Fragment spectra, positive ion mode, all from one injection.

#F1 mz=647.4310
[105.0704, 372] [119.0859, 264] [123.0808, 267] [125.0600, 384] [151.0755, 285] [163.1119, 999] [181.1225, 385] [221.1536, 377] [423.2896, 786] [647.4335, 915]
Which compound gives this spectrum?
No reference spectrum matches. Tentative formulas, best first: C41H59O6+ (92% of fragment height). If C41H59O6+: assigned ions: 423.2896 C28H39O3+, 221.1536 C14H21O2+, 181.1225 C11H17O2+, 163.1119 C11H15O+, 151.0755 C9H11O2+, 125.0600 C7H9O2+, 123.0808 C8H11O+, 119.0859 C9H11+, 105.0704 C8H9+. Collision energy 27.5.

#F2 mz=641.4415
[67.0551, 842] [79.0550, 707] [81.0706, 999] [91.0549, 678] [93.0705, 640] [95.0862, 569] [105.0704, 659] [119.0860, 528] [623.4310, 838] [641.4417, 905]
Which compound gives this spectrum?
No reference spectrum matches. Formula: undetermined. Precursor loses H2O to 623.4310. By mass alone: 119.0860 C9H11+, 105.0704 C8H9+, 95.0862 C7H11+, 93.0705 C7H9+, 91.0549 C7H7+. Collision energy 27.5.

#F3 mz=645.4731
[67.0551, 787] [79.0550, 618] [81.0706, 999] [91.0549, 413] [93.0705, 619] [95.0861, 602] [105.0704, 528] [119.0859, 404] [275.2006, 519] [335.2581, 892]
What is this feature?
Ion formula probably C39H65O7+. Collision energy 27.5.
Assigned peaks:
- 67.0551: C5H7+
- 79.0550: C6H7+
- 81.0706: C6H9+
- 91.0549: C7H7+
- 93.0705: C7H9+
- 95.0861: C7H11+
- 105.0704: C8H9+
- 119.0859: C9H11+
- 275.2006: C18H27O2+
- 335.2581: C21H35O3+

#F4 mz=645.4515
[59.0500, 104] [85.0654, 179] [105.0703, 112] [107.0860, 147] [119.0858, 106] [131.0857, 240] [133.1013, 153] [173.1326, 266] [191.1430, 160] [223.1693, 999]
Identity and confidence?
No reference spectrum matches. Tentative formulas, best first: C42H61O5+ (92% of fragment height). If C42H61O5+: assigned ions: 223.1693 C14H23O2+, 191.1430 C13H19O+, 173.1326 C13H17+, 133.1013 C10H13+, 131.0857 C10H11+, 119.0858 C9H11+, 107.0860 C8H11+, 105.0703 C8H9+, 85.0654 C5H9O+, 59.0500 C3H7O+. Collision energy 27.5.

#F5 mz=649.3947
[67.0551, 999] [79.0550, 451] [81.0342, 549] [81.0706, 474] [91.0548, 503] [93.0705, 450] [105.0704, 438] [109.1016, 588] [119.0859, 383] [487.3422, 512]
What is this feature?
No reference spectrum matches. Formula: undetermined. Precursor loses C6H10O5 to 487.3422. By mass alone: 119.0859 C9H11+, 109.1016 C8H13+, 105.0704 C8H9+, 93.0705 C7H9+, 91.0548 C7H7+, 81.0706 C6H9+, 81.0342 C5H5O+. Collision energy 27.5.

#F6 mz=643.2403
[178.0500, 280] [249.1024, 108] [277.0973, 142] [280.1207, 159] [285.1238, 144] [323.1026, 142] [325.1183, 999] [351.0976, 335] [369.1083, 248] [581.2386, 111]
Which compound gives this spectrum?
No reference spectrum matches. Tentative formulas, best first: C34H35N4O9+ (100% of fragment height). Collision energy 27.5.

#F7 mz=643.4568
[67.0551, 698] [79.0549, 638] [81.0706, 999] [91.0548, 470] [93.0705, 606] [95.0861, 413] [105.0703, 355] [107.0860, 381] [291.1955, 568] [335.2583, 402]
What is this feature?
Ion formula probably C39H63O7+. Collision energy 27.5.
Assigned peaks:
- 67.0551: C5H7+
- 79.0549: C6H7+
- 81.0706: C6H9+
- 91.0548: C7H7+
- 93.0705: C7H9+
- 95.0861: C7H11+
- 105.0703: C8H9+
- 107.0860: C8H11+
- 291.1955: C18H27O3+
- 335.2583: C21H35O3+

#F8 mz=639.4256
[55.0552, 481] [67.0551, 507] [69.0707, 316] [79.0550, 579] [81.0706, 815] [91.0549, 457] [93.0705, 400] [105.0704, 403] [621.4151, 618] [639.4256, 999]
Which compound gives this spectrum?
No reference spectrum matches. Formula: undetermined. Precursor loses H2O to 621.4151. By mass alone: 105.0704 C8H9+, 93.0705 C7H9+, 91.0549 C7H7+. Collision energy 27.5.

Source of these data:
Study organism: Begonia cucullata
Acquired on: Q Exactive
Study: Reference metabolome of Begonia cucullata, several tissues, redundant spectra removed
